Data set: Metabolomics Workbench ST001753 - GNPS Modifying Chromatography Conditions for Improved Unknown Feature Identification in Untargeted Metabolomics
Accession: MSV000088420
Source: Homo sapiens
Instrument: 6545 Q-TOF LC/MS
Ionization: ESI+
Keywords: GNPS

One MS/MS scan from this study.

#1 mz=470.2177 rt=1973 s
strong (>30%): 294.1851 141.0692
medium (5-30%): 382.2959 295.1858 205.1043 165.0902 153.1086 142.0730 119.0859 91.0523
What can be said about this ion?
Precursor loses C6H8O6 to 294.1851. Fragments with one fitting formula: 141.0692 C11H9+. Formula: undetermined. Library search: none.
